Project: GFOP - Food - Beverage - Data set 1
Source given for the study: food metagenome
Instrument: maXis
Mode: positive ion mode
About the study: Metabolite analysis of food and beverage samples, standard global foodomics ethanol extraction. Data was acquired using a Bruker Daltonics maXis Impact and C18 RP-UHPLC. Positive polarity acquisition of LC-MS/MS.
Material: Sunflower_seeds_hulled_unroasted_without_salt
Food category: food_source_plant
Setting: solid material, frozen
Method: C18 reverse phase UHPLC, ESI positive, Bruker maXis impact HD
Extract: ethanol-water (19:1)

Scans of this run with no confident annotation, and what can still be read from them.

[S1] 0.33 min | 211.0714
78.0361;3
79.0441;2
80.0496;3
106.0286;13 <C6H4NO+ loss of C3H7NO3>
107.0365;3
108.0446;7 <C6H6NO+ loss of C3H5NO3>
111.0318;24 <C5H5NO2+•>
119.0593;4
120.0450;4
124.0396;2
135.0556;19 <C7H7N2O+ loss of C2H4O3>
136.0408;3
136.0614;4
137.0712;6 <C7H9N2O+ loss of C2H2O3>
138.0560;2
147.0555;13 <C8H7N2O+ loss of CH2O2 + H2O>
165.0661;100 <C8H9N2O2+ loss of CH2O2>
166.0691;8
193.0598;2
211.0714;20 <precursor>
Interpretation: [M+H]+ of C9H10N2O4; best candidate, uncertain: 2-hydroxy-3-(pyridine-3-carbonylamino)propanoic acid, O=C(NCC(O)C(=O)O)c1cccnc1. Class: Pyridines and derivatives. Estimated probability 0.66.
Ranked candidates for C9H10N2O4 [M+H]+: 2-hydroxy-3-(pyridine-3-carbonylamino)propanoic acid, O=C(NCC(O)C(=O)O)c1cccnc1: 0.66; none of these: 0.34

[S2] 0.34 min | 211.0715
78.0348;2
79.0436;3
80.0502;4 <C5H6N+ loss of C4H5NO4>
106.0297;10 <C6H4NO+ loss of C3H7NO3>
107.0378;3
107.0608;2
108.0449;7 <C6H6NO+ loss of C3H5NO3>
109.0510;2
111.0321;29 <C5H5NO2+•>
119.0614;5 <C7H7N2+ loss of C2H4O4>
120.0451;3
123.0551;2
124.0384;3
135.0556;20 <C7H7N2O+ loss of C2H4O3>
136.0434;3
136.0624;8
137.0711;8 <C7H9N2O+ loss of C2H2O3>
138.0544;2
147.0553;13 <C8H7N2O+ loss of CH2O2 + H2O>
165.0664;100 <C8H9N2O2+ loss of CH2O2>
166.0694;7
211.0715;20 <precursor>
Interpretation: [M+H]+ of C9H10N2O4; best candidate, uncertain: 2-hydroxy-3-(pyridine-3-carbonylamino)propanoic acid, O=C(NCC(O)C(=O)O)c1cccnc1. Class: Pyridines and derivatives. Estimated probability 0.66.
Ranked candidates for C9H10N2O4 [M+H]+: 2-hydroxy-3-(pyridine-3-carbonylamino)propanoic acid, O=C(NCC(O)C(=O)O)c1cccnc1: 0.66; none of these: 0.34

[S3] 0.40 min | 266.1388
117.0342;5 <C8H5O+ loss of C6H15NO3>
135.0443;19 <C8H7O2+ loss of C6H13NO2>
136.0620;41
145.0287;15 <C9H5O2+ loss of C5H15NO2>
163.0392;99
164.0427;8
207.0653;100 <C11H11O4+ loss of C3H9N>
208.0690;9
Interpretation: [M]+ of C14H20NO4; best candidate, uncertain: Caffeoylcholine, C[N+](C)(C)CCOC(=O)C=Cc1ccc(O)c(O)c1. Estimated probability 0.69.
Ranked candidates for C14H20NO4 [M]+: Caffeoylcholine, C[N+](C)(C)CCOC(=O)C=Cc1ccc(O)c(O)c1: 0.69; none of these: 0.31

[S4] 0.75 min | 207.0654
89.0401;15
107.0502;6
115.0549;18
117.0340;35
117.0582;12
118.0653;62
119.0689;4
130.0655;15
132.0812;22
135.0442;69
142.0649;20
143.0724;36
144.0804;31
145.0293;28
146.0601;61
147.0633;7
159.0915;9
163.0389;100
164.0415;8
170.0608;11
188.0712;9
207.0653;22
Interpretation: [M+H-H2O]+ of C11H12O5; best candidate, uncertain: 2-hydroxyethyl (E)-3-(3,4-dihydroxyphenyl)prop-2-enoate, O=C(C=Cc1ccc(O)c(O)c1)OCCO.

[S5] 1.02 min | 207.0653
89.0393;18 <C7H5+ loss of C4H6O4>
91.0555;3
107.0504;7
115.0551;7 <C9H7+ loss of C2H4O4>
117.0335;31 <C8H5O+ loss of C3H6O3>
117.0621;4
118.0653;30
130.0661;6
132.0805;8
135.0442;67 <C8H7O2+ loss of C3H4O2>
136.0481;5
142.0657;6
143.0732;16
144.0800;11
145.0285;32 <C9H5O2+ loss of C2H6O2>
146.0321;3
146.0607;21
159.0925;4
163.0391;100
164.0432;7
170.0590;4
207.0655;23 <precursor>
Interpretation: Likely formula C11H12O5 ([M+H-H2O]+, ion C11H11O4+). A better scan would help confirm this. Estimated probability 0.79.
Ranked candidates: 2-hydroxyethyl (E)-3-(3,4-dihydroxyphenyl)prop-2-enoate, O=C(C=Cc1ccc(O)c(O)c1)OCCO as [M+H-H2O]+: 0.37; Vinyl caffeate, C=COC(=O)C=Cc1ccc(O)c(O)c1 as [M+H]+: 0.04; none of these: 0.59

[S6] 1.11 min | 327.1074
119.0482;12
147.0073;3
147.0444;100 <C9H7O2+ loss of C6H12O6>
148.0452;5
165.0541;20 <C9H9O3+ loss of C6H10O5>
Interpretation: Likely Coumaroyl Hexoside, O=C(C=Cc1ccc(O)cc1)OC1OC(CO)C(O)C(O)C1O or a close isomer (C15H18O8, [M+H]+). Class: Cinnamic acids and derivatives. Estimated probability 0.80.
Ranked candidates for C15H18O8 [M+H]+: Coumaroyl Hexoside, O=C(C=Cc1ccc(O)cc1)OC1OC(CO)C(O)C(O)C1O: 0.29; O=C(O)C=Cc1ccc(OC2OC(CO)C(O)C(O)C2O)cc1: 0.07; O=C(C=Cc1ccccc1O)OC1OC(CO)C(O)C(O)C1O: 0.04; O=C(C=Cc1ccc(O)cc1)OCC1OC(O)C(O)C(O)C1O: 0.03; O=c1ccc2c(o1)CC(OC1OC(CO)C(O)C(O)C1O)C=C2: 0.03; none of these: 0.54

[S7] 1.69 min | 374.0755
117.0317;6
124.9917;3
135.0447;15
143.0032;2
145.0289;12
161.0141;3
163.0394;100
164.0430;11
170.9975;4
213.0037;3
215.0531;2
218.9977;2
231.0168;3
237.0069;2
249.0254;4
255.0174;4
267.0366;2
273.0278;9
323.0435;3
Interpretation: No confident formula. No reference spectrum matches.

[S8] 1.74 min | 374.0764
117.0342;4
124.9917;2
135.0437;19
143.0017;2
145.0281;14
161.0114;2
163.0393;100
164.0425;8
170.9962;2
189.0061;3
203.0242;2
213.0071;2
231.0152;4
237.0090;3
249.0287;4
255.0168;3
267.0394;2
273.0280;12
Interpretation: No confident formula. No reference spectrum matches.

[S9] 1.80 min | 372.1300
117.0328;5 <C8H5O+>
124.9924;2
135.0451;19 <C8H7O2+>
143.0017;2
145.0295;10 <C9H5O2+>
161.0120;2
163.0392;100
164.0426;12
165.0466;2
185.0133;2
189.0078;2
203.0211;3
213.0058;4
218.9976;2
231.0147;4 <C8H7O8+ loss of C8H15NO>
237.0068;5
249.0289;3
255.0166;7
267.0366;3
273.0286;10
Interpretation: Best ion formula, uncertain: C16H22NO9+. Another ion of the same compound would help confirm this. Estimated probability 0.51.

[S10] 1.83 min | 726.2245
163.0391;84
164.0427;10
215.0522;3
355.1031;16 <C16H19O9+>
356.1058;3
359.0755;3
374.0744;8
377.0844;100
378.0874;4
411.0619;4
429.0697;3
551.1214;2
567.1017;2
585.1140;6
Interpretation: [2M+NH4]+ of C16H18O9; best candidate, uncertain: Chlorogenic Acid, O=C(C=Cc1ccc(O)c(O)c1)OC1CC(O)(C(=O)O)CC(O)C1O. Another ion of the same compound would help confirm this. Estimated probability 0.65.

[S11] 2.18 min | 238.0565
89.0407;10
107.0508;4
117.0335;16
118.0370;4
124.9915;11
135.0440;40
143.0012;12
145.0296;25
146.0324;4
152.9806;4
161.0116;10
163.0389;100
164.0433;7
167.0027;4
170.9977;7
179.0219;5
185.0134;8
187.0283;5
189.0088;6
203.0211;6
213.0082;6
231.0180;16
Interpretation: Likely calcium adduct ion: CaC7H18O4S+. Estimated probability 0.79.

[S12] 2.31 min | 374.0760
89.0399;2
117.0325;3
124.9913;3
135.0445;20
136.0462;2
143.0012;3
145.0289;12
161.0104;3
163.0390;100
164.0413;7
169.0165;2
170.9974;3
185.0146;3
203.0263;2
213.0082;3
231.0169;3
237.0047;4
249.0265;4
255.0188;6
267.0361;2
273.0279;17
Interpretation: No confident formula. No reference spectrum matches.

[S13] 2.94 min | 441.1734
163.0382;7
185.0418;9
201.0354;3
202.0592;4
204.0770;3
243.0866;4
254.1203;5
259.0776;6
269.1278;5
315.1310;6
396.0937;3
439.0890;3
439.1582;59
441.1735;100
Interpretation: Composition C19H30NaO10+; not identified further. A better scan would help confirm this.

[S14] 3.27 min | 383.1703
117.0686;10
129.0695;17 <C10H9+>
133.0663;9
141.0721;5
142.0783;14 <C11H10+•>
144.0583;5
145.0676;9
145.1007;4 <C11H13+>
149.0571;11
152.0633;5
157.0669;21
157.1034;7
159.0842;6
161.0958;10 <C11H13O+>
165.0545;11 <C9H9O3+>
170.0714;6
173.0972;26 <C12H13O+>
175.1113;14 <C12H15O+>
185.0965;100 <C13H13O+ loss of C6H14O7>
186.1013;7
203.1060;36 <C13H15O2+ loss of C6H12O6>
221.1238;5
Interpretation: Best ion formula, uncertain: C19H27O8+. Estimated probability 0.70.
Ranked candidates for C19H26O8 [M+H]+: Cc1cc2c(cc1CCOC1OC(CO)C(O)C(O)C1O)C(=O)C(C)C2O: 0.21; none of these: 0.79

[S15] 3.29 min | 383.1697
95.0865;4 <C7H11+>
117.0690;5
129.0664;9
133.0656;14 <C9H9O+>
142.0772;6
145.0643;7 <C10H9O+>
147.0439;8 <C9H7O2+>
149.0594;14 <C9H9O2+>
151.0743;4
157.0668;12
157.1007;13 <C12H13+>
161.0962;12 <C11H13O+>
165.0524;8
170.0734;7
173.0962;21 <C12H13O+>
175.1109;15
176.1162;4
185.0962;100 <C13H13O+ loss of C6H14O7>
186.0994;13
203.1064;46 <C13H15O2+ loss of C6H12O6>
204.1093;5
221.1161;4
Interpretation: Best ion formula, uncertain: C19H27O8+. Estimated probability 0.70.
Ranked candidates for C19H26O8 [M+H]+: Cc1cc2c(cc1CCOC1OC(CO)C(O)C(O)C1O)C(=O)C(C)C2O: 0.21; none of these: 0.79

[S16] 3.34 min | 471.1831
145.0341;3
163.0393;20
164.0422;5
185.0414;7 <C6H10NaO5+>
203.0479;3
219.0625;5 <C10H12NaO4+>
234.0871;25 <C11H15NaO4+•>
235.0909;8
259.0791;6 <C9H16NaO7+>
277.1094;4
440.1574;3
441.1729;8 <C19H30NaO10+ loss of CH2O>
469.1693;7
471.1844;100 <precursor>
Interpretation: Likely formula C20H32O11 ([M+Na]+, ion C20H32NaO11+). A better scan would help confirm this. Estimated probability 0.88.
Ranked candidates for C20H32O11 [M+Na]+: COc1cc(CCCO)cc(OC)c1OC(CO)COC1OC(CO)C(O)C(O)C1O (in silico): 0.15; COc1cc(OC(CO)COC2OC(CO)C(O)C(O)C2O)c(OC)cc1CCCO: 0.10; none of these: 0.75

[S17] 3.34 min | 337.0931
117.0326;8
135.0423;22
145.0280;15 <C9H5O2+ loss of C7H12O6>
163.0395;100
164.0378;3
Interpretation: Likely formula C16H16O8 ([M+H]+, ion C16H17O8+). Class: Cinnamic acids and derivatives. Estimated probability 0.81.
Ranked candidates for C16H16O8 [M+H]+: Dactylifric acid, O=C(C=Cc1ccc(O)c(O)c1)OC1C=C(C(=O)O)CC(O)C1O: 0.14; 3-Caffeoylquinic acid lactone, O=C(C=Cc1ccc(O)c(O)c1)OC1CC2(O)CC(OC2=O)C1O: 0.09; 4-o-caffeoylshikimic acid, O=C(C=Cc1ccc(O)c(O)c1)OC1C(O)C=C(C(=O)O)CC1O: 0.07; O=C(C=Cc1ccc(O)c(O)c1)OC12CC(O)C(O)C(C1)OC2=O: 0.05; none of these: 0.65

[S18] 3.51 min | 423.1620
147.0433;2
149.0602;30 <C9H9O2+>
150.0636;5
151.0593;2
155.0879;2
165.0559;2
171.0421;5 <C9H8NaO2+>
172.0473;2
175.1117;4 <C12H15O+>
203.0533;44 <C6H12NaO6+>
203.1069;12 <C13H15O2+>
204.0538;3
221.1187;25
222.1203;5
243.0984;46
244.1038;5
244.1298;3
277.0819;2
319.0820;3
337.0958;4
405.1570;2
423.1627;100 <precursor>
Interpretation: Composition C19H28NaO9+; not identified further. Estimated probability 0.93.

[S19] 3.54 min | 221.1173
91.0554;12 <C7H7+ loss of C6H10O3>
93.0707;6 <C7H9+ loss of C6H8O3>
98.9752;4
103.0551;20 <C8H7+ loss of C5H10O3>
105.0469;4
105.0700;9 <C8H9+ loss of C5H8O3>
121.0219;4
121.0652;29 <C8H9O+ loss of C5H8O2>
130.0305;3
131.0478;3
133.0638;16
142.0770;5
147.0424;7
147.0801;3
149.0598;100 <C9H9O2+ loss of C4H8O>
150.0635;7
151.0725;5
161.0967;5 <C11H13O+ loss of C2H4O2>
165.0526;13
175.1096;11
189.0210;3
203.1078;3
Interpretation: Best ion formula, uncertain: C13H17O3+. Another ion of the same compound would help confirm this. Estimated probability 0.81.

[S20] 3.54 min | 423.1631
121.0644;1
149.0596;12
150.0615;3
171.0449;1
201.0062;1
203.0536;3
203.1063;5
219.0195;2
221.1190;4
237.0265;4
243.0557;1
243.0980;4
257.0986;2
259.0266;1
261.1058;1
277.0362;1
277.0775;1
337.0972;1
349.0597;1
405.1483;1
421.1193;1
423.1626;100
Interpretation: Composition C19H28NaO9+; not identified further. A better scan would help confirm this.

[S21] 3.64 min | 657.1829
137.0598;53 <C8H9O2+>
149.0598;19 <C9H9O2+>
151.0395;9 <C8H7O3+>
153.0184;9 <C7H5O4+>
153.0545;14 <C8H9O3+>
163.0387;36
164.0418;4
177.0545;70 <C10H9O3+>
178.0604;11
179.0347;7 <C9H7O4+>
191.0331;14
219.1045;6
275.0927;15 <C15H15O5+>
285.0759;28 <C16H13O5+>
286.0790;6
299.0553;100 <C16H11O6+>
300.0588;18
301.0701;10 <C16H13O6+>
303.0871;16 <C16H15O6+>
381.0841;6
423.1642;7 <C21H27O9+>
491.1175;11 <C23H23O12+ loss of C9H10O3>
Interpretation: Likely formula C32H32O15 ([M+H]+, ion C32H33O15+). Estimated probability 0.87.

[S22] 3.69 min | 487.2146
136.0760;2
163.0390;9
271.0588;2
299.0551;6
335.0942;36 <C11H20NaO10+ loss of C10H16O>
336.0934;3
485.1983;34
487.2145;100 <precursor>
Interpretation: Best ion formula, uncertain: C21H36NaO11+. A better scan would help confirm this. Estimated probability 0.81.
